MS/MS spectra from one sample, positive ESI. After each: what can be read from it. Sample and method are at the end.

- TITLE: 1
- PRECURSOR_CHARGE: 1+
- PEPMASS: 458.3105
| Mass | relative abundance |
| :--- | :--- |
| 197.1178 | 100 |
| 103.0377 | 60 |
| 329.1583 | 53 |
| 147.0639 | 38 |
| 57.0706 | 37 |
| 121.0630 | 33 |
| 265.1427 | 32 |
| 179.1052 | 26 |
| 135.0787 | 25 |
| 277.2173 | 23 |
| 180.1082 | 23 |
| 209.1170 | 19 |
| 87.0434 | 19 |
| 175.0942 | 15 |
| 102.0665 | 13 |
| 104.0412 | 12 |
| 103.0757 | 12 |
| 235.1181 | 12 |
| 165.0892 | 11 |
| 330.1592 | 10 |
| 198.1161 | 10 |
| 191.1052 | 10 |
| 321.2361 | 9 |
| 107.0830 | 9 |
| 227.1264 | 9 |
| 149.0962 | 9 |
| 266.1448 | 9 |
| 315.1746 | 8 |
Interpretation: Ion formula probably C24H44NO7+. A better scan would help confirm this. Eluted at 3.5 min.

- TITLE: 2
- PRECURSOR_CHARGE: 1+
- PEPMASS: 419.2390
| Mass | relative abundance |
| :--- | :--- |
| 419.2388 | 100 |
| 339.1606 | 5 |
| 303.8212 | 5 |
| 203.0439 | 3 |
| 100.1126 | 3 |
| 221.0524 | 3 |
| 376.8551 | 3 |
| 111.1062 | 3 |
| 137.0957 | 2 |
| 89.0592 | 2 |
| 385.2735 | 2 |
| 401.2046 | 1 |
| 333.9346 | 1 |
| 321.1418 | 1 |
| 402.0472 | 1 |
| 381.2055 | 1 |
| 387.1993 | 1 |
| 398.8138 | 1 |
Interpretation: Low-mass fragments fit 100.1126 C6H14N+, 89.0592 C4H9O2+. Eluted at 3.5 min.

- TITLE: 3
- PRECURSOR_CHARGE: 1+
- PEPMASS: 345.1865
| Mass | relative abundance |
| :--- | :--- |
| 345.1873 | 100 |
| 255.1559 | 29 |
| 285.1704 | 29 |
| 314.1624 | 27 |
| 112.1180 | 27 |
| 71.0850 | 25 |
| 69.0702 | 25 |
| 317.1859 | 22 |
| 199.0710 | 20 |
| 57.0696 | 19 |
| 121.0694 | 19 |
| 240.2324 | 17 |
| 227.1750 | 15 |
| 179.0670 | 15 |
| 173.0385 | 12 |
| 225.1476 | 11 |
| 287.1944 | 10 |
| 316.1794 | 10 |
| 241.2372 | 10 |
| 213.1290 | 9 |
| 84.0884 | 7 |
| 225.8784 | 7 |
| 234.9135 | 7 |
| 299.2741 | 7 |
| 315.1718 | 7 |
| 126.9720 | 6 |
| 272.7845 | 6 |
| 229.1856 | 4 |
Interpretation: Low-mass fragments fit 71.0850 C5H11+, 69.0702 C5H9+, 57.0696 C4H9+. Eluted at 4.0 min.

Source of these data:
Instrument: 6545 Q-TOF LC/MS
Run type: blank
Method: Agilent 6545 Q-TOF LC/MS
Project: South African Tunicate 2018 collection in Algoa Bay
